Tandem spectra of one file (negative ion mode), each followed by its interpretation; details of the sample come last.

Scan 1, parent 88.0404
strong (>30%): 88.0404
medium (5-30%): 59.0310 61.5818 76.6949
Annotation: Tentative composition C3H6NO2-. A better scan would help confirm this. Retention time: 1.4 min. CE 40.

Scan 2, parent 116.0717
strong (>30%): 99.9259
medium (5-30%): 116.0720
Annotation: Tentative composition C5H10NO2-. Much of the strong signal is not assigned to this ion. The spectrum may be mixed. Retention time: 1.4 min. CE 30.

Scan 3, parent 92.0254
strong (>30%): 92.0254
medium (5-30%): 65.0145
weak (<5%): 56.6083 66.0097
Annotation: C4H2N3-; most likely C4H3N3 as [M-H]-. No structure assigned. Confidence 0.99. Retention time: 1.4 min. CE 40.
Peaks: m/z 92.0254 C4H2N3- precursor | m/z 65.0145 C3HN2- loss of HCN

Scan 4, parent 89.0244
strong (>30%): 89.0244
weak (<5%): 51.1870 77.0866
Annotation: Composition C3H5O3-; not identified further. A better scan would help confirm this. Retention time: 1.4 min. CE 30.

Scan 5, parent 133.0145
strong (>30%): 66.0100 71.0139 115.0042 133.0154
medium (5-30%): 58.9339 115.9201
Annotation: Tentative composition C4H5O5-. A better scan would help confirm this. Confidence 0.82. The spectrum may be mixed. Retention time: 1.4 min. CE 40.
Peaks: m/z 133.0154 C4H5O5- precursor | m/z 115.0042 C4H3O4- loss of H2O | m/z 71.0139 C3H3O2- loss of CH2O3

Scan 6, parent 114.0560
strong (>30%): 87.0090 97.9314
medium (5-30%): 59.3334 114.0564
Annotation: Tentative composition C5H8NO2-. A better scan would help confirm this. Much of the strong signal is not assigned to this ion. Retention time: 1.4 min. CE 40.

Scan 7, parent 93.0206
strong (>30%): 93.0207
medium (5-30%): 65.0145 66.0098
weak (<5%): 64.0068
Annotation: C3HN4-; most likely C3H2N4 as [M-H]-. No structure assigned. Retention time: 1.4 min. CE 40.

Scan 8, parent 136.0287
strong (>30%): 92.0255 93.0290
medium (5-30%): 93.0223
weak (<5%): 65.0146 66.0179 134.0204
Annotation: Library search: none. No formula scored well. The spectrum may be mixed. Retention time: 1.4 min. CE 40.

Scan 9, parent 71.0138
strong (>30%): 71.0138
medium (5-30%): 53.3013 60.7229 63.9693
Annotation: Tentative composition C3H3O2-. This ion alone may not settle the call. Retention time: 1.4 min. CE 30.

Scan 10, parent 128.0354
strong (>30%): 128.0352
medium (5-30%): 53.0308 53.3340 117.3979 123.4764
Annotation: Composition C5H6NO3-; not identified further. A better scan would help confirm this. Retention time: 1.4 min. CE 20.

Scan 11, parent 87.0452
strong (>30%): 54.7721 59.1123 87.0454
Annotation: Tentative composition C4H7O2-. May be an in-source fragment. The spectrum may be mixed. Retention time: 1.4 min. CE 30.

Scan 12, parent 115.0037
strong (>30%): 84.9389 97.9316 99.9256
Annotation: Tentative composition C4H3O4-. The spectrum may be mixed. Retention time: 1.4 min. CE 10.

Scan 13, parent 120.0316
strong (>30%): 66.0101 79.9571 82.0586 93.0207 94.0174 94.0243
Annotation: C4H2N5-; most likely C4H3N5 as [M-H]-. No structure assigned. Retention time: 1.4 min. CE 40.

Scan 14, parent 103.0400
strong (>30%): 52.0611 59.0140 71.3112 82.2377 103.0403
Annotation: Composition C4H7O3-; not identified further. This ion alone may not settle the call. The spectrum may be mixed. Retention time: 1.4 min. CE 40.

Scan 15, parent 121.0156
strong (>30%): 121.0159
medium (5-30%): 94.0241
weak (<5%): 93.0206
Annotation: Tentative composition C4HN4O-. A better scan would help confirm this. The spectrum may be mixed. Retention time: 1.4 min. CE 40.

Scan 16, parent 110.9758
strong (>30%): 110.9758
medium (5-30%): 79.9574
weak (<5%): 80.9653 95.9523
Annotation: Likely Methyl bisulfate, COS(=O)(=O)O (CH4O4S, [M-H]-). Likely class: Organic sulfuric acids and derivatives. Confidence 0.81. Retention time: 1.4 min. CE 40.
Peaks: m/z 110.9758 CH3O4S- precursor | m/z 80.9653 HO3S- loss of CH2O
Ranked candidates for CH4O4S [M-H]-: Methyl bisulfate, COS(=O)(=O)O (0.81) | not listed (0.19)

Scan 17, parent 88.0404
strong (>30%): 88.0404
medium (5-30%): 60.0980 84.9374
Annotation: Composition C3H6NO2-; not identified further. A better scan would help confirm this. Retention time: 1.4 min. CE 40.

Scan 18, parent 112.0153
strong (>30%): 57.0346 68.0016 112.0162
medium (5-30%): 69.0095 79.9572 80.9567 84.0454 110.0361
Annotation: C3H2N3O2-; most likely C3H3N3O2 as [M-H]-. No structure assigned. A better scan would help confirm this. Confidence 0.92. The spectrum may be mixed. Retention time: 1.4 min. CE 40.
Peaks: m/z 112.0162 C3H2N3O2- precursor | m/z 69.0095 C2HN2O- loss of HNCO | m/z 68.0016 C2N2O-•
Ranked candidates for C3H3N3O2 [M-H]-: 2-amino-1H-imidazole-4,5-dione, NC1=NC(=O)C(=O)N1 (0.07) | 1H-1,3,5-triazine-2,4-dione, O=c1nc[nH]c(=O)[nH]1 (0.03) | not listed (0.90)

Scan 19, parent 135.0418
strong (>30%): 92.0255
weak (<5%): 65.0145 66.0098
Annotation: C4H3N6-; most likely C4H4N6 as [M-H]-. No structure assigned. The spectrum may be mixed. Retention time: 1.5 min. CE 40.

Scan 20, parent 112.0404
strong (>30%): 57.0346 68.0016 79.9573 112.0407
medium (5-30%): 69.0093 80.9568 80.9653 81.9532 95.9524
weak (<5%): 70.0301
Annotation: Tentative composition C5H6NO2-. The spectrum may be mixed. Retention time: 1.5 min. CE 40.

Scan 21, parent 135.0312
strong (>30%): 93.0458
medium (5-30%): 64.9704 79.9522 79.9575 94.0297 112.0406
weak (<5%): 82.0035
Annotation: Composition C5H3N4O-; not identified further. A better scan would help confirm this. Much of the strong signal is not assigned to this ion. Retention time: 1.5 min. CE 20.

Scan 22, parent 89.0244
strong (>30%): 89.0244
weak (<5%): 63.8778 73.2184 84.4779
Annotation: Composition C3H5O3-; not identified further. A better scan would help confirm this. Retention time: 1.5 min. CE 30.

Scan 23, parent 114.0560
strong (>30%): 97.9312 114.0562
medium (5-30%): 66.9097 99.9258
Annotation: Tentative composition C5H8NO2-. Much of the strong signal is not assigned to this ion. Retention time: 1.5 min. CE 40.

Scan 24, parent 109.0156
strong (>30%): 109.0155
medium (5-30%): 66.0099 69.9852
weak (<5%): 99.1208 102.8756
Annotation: Tentative composition C3HN4O-. Retention time: 1.5 min. CE 40.

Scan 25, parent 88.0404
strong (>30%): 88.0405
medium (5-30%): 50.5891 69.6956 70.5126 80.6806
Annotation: Composition C3H6NO2-; not identified further. A better scan would help confirm this. Retention time: 1.5 min. CE 40.

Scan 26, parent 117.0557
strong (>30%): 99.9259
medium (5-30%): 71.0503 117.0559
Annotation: Tentative composition C5H9O3-. A better scan would help confirm this. The spectrum may be mixed. Retention time: 1.5 min. CE 40.

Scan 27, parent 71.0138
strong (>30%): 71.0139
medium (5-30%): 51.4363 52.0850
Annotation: Composition C3H3O2-; not identified further. May be an in-source fragment. Retention time: 1.6 min. CE 30.

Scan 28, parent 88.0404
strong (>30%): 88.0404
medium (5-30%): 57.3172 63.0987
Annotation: Composition C3H6NO2-; not identified further. A better scan would help confirm this. Retention time: 1.6 min. CE 40.

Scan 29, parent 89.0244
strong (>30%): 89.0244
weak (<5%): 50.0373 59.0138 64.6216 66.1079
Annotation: Composition C3H5O3-; not identified further. A better scan would help confirm this. Retention time: 1.7 min. CE 30.

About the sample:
Acquired on: Thermo Orbitrap Exploris 120
Preparation in this study: Colon (25 mg) homogenised in cold 80% methanol, dried, reconstituted; HILIC ( Premier ZHILIC) on Orbitrap Exploris 120, negative ESI, m/z 70-1050, pooled QC runs.
This injection: run type: pooled QC; chromatography: HILIC; Premier ZHILIC column (2.1 × 100 mm, 1.7 μm); material: Colon
Study: In Vivo Metabolic Flux Analysis of Glycolysis and the Pentose Phosphate Pathway Using U-¹³C-Glucose Stable Isotope Tracing
Repository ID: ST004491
